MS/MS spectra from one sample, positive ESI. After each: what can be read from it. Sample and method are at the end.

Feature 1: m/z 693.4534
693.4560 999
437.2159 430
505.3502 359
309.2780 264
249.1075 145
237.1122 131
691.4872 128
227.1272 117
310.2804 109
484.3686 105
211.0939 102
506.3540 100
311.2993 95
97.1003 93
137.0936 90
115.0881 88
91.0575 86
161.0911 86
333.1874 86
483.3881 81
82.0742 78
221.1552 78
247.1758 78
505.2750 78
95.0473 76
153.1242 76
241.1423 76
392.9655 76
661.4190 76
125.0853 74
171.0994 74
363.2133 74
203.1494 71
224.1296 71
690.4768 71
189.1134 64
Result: Ion formula probably C37H66NaO10+. It comes off at 490 s.
Peak formulas, by exact mass: 693.4560 C37H66NaO10+ precursor; 505.2750 C26H42NaO8+; 437.2159 C21H34NaO8+; 333.1874 C14H30NaO7+; 237.1122 C13H17O4+; 227.1272 C12H19O4+; 211.0939 C9H16NaO4+; 189.1134 C9H17O4+; 171.0994 C7H16NaO3+; 153.1242 C8H18NaO+; 137.0936 C7H14NaO+; 97.1003 C7H13+; 95.0473 C4H8NaO+

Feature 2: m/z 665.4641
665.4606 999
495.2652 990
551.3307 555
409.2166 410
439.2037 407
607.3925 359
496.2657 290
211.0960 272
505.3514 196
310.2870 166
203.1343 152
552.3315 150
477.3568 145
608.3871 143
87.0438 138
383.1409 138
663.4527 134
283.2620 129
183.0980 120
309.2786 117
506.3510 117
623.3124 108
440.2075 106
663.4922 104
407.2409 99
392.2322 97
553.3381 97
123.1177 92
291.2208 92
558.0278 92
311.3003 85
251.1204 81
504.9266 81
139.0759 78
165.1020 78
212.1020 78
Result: Ion formula probably C36H66NaO9+. A better scan would help confirm this. It comes off at 492 s.

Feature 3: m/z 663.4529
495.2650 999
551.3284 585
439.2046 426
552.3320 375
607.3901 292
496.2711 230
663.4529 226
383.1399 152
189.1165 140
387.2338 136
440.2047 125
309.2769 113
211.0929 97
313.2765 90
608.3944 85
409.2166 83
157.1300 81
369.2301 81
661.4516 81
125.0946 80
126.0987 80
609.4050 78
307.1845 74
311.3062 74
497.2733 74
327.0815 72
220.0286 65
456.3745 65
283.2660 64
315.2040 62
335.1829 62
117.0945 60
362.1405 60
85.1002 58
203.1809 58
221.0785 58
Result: Likely Tris(2,4-di-tert-butylphenyl)phosphate, CC(C)(C)c1ccc(OP(=O)(Oc2ccc(C(C)(C)C)cc2C(C)(C)C)Oc2ccc(C(C)(C)C)cc2C(C)(C)C)c(C(C)(C)C)c1 (C42H63O4P, [M+H]+). Confidence 0.79. It comes off at 493 s.
Peak formulas, by exact mass: 663.4529 C42H64O4P+ precursor; 609.4050 C38H58O4P+ (C4H6 lost); 607.3901 C38H56O4P+ (C4H8 lost); 551.3284 C34H48O4P+; 495.2650 C30H40O4P+; 439.2046 C26H32O4P+; 383.1399 C22H24O4P+; 85.1002 C6H13+
Structure candidates for C42H63O4P [M+H]+, most likely first: Tris(2,4-di-tert-butylphenyl)phosphate, CC(C)(C)c1ccc(OP(=O)(Oc2ccc(C(C)(C)C)cc2C(C)(C)C)Oc2ccc(C(C)(C)C)cc2C(C)(C)C)c(C(C)(C)C)c1 79%; not listed 21%

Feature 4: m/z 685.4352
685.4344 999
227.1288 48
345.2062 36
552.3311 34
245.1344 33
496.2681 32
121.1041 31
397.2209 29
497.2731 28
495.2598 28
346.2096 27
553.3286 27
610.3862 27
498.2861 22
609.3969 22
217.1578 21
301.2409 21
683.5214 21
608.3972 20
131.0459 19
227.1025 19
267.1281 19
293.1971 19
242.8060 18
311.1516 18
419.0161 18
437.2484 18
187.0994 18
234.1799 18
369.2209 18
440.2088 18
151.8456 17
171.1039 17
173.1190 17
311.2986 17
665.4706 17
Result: The ion is C42H63NaO4P+. This ion alone may not settle the call. It comes off at 495 s.

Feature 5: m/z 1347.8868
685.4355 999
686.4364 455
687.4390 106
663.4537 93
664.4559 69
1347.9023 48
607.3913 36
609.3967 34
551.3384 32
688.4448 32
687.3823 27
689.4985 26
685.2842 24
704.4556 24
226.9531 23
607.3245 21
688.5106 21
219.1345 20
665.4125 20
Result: Ion formula probably C84H126NaO8P2+. This ion alone may not settle the call. Some main peaks are unassigned, so the spectrum may be mixed. It comes off at 500 s.

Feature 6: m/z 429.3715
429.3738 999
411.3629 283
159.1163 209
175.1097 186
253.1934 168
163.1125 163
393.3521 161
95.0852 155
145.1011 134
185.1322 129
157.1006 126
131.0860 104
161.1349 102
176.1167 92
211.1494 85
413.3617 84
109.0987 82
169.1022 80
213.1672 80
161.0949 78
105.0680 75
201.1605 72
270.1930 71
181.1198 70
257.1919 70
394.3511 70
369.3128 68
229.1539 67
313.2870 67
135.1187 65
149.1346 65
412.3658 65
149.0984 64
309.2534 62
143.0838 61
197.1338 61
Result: The ion is C29H49O2+. It comes off at 511 s.

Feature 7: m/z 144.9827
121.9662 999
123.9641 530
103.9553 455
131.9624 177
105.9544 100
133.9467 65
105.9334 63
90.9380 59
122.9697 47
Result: Reads as inorganic or metal-containing ion. Confidence 0.80. It comes off at 515 s.

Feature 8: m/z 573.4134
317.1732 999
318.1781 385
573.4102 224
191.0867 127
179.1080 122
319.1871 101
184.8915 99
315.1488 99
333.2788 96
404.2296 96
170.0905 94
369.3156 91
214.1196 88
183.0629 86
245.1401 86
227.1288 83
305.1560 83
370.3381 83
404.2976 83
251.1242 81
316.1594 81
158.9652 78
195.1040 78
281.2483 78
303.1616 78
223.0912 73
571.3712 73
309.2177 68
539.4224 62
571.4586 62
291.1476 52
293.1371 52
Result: Likely formula C33H58O6 ([M+Na]+, ion C33H58NaO6+). A better scan would help confirm this. Confidence 0.84. It comes off at 516 s.
Peak formulas, by exact mass: 573.4102 C33H58NaO6+ precursor; 369.3156 C26H41O+; 333.2788 C22H37O2+; 319.1871 C17H28NaO4+; 317.1732 C17H26NaO4+; 309.2177 C20H30NaO+; 281.2483 C18H33O2+; 251.1242 C12H20NaO4+; 227.1288 C12H19O4+; 191.0867 C15H11+; 183.0629 C7H12NaO4+

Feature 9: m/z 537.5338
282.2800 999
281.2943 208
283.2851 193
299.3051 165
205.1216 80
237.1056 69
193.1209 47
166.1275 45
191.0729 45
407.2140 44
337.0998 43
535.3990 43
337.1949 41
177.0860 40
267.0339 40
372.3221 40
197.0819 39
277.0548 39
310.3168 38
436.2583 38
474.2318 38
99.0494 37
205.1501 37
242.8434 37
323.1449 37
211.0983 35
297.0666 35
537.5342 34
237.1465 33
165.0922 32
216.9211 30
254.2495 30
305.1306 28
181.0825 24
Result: Ion formula probably C34H69N2O2+. A better scan would help confirm this. Confidence 0.70. It comes off at 517 s.
Peak formulas, by exact mass: 537.5342 C34H69N2O2+ precursor; 299.3051 C18H39N2O+; 282.2800 C18H36NO+; 281.2943 C18H37N2+
Structure candidates for C34H68N2O2 [M+H]+, most likely first: N-[2-(hexadecanoylamino)ethyl]hexadecanamide, CCCCCCCCCCCCCCCC(=O)NCCNC(=O)CCCCCCCCCCCCCCC 25%; 2-hexyl-N-[2-(2-hexyldecanoylamino)ethyl]decanamide, CCCCCCCCC(CCCCCC)C(=O)NCCNC(=O)C(CCCCCC)CCCCCCCC 3%; not listed 72%

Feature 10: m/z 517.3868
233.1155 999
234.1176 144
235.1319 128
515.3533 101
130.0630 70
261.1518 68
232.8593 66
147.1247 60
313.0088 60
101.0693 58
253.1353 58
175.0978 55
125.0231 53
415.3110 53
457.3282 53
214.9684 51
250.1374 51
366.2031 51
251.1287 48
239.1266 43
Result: Likely formula C30H54O5 ([M+Na]+, ion C30H54NaO5+). This ion alone may not settle the call. Confidence 0.72. It comes off at 522 s.
Peak formulas, by exact mass: 457.3282 C27H46NaO4+ (C3H8O lost); 251.1287 C14H19O4+; 233.1155 C12H18NaO3+; 125.0231 C6H5O3+

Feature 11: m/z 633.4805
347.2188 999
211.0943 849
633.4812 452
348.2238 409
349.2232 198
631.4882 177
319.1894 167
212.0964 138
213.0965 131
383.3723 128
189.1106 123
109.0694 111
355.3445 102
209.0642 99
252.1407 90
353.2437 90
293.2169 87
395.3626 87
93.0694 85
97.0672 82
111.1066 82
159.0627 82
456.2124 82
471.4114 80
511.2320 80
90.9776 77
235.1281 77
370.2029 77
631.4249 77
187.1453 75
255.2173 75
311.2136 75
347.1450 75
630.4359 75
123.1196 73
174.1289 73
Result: Low-mass fragments fit 174.1289 C12H16N+, 93.0694 C7H9+. No formula scored well. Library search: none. It comes off at 527 s.

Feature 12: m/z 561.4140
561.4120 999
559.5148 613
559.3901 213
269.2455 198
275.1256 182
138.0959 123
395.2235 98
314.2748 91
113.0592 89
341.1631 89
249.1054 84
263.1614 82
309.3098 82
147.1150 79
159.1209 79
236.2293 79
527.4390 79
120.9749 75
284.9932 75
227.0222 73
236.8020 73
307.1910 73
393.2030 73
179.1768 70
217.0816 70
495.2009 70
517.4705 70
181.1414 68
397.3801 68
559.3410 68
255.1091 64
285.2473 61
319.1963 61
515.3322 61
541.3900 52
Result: Ion formula probably C34H57O6+. It comes off at 534 s.

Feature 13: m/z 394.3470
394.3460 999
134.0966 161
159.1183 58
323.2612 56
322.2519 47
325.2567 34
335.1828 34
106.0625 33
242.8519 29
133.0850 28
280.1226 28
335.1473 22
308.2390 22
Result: Tentatively DODPA, CC(C)(C)CC(C)(C)c1ccc(Nc2ccc(C(C)(C)CC(C)(C)C)cc2)cc1 (C28H43N, [M+H]+). Confidence 0.61. It comes off at 535 s.
Peak formulas, by exact mass: 394.3460 C28H44N+ precursor; 323.2612 C23H33N+•; 322.2519 C23H32N+ (C5H12 lost); 308.2390 C22H30N+ (C6H14 lost); 134.0966 C9H12N+
Structure candidates for C28H43N [M+H]+, most likely first: DODPA, CC(C)(C)CC(C)(C)c1ccc(Nc2ccc(C(C)(C)CC(C)(C)C)cc2)cc1 61%; CCC(C)CC(C)(C)c1ccc(Nc2ccc(C(C)(C)CC(C)(C)C)cc2)cc1 4%; not listed 35%

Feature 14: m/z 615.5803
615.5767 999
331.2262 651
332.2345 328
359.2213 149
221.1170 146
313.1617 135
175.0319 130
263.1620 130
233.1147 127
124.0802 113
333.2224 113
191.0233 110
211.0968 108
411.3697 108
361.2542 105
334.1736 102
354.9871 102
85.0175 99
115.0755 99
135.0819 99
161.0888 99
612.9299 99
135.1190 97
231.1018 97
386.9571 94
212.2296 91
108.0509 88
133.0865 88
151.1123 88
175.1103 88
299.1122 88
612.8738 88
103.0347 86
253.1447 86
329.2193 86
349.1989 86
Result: Ion formula probably C38H76N2NaO2+. This ion alone may not settle the call. It comes off at 539 s.

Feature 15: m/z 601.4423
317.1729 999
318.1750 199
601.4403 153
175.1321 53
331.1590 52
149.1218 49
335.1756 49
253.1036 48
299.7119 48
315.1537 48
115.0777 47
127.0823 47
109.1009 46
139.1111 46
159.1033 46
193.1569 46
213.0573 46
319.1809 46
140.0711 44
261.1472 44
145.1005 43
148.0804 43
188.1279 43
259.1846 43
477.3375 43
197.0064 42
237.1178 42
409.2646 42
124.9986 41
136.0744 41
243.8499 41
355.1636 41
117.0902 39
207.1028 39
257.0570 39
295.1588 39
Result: Ion formula probably C37H61O6+. A better scan would help confirm this. Confidence 0.76. It comes off at 540 s.
Peak formulas, by exact mass: 601.4403 C37H61O6+ precursor; 317.1729 C19H25O4+; 261.1472 C16H21O3+; 175.1321 C9H19O3+; 145.1005 C11H13+; 139.1111 C9H15O+; 109.1009 C8H13+

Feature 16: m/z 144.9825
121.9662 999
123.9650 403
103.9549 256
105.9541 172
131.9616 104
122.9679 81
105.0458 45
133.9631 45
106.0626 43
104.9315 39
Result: Reads as inorganic or metal-containing ion. Confidence 0.80. It comes off at 547 s.

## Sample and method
Source: Homo sapiens
MS platform: maXis
Preparation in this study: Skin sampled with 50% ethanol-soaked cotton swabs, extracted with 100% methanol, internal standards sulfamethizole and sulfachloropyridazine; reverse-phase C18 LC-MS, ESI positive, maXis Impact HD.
Run details: clinical group: transplant recipients, chronic illness; time: clinic visit; side: Right; material: axilla skin swab; extract: methanol 100%; method: reverse phase C18, ESI positive, maXis Impact HD; treatment: immunosuppressant therapy after organ transplant
Study: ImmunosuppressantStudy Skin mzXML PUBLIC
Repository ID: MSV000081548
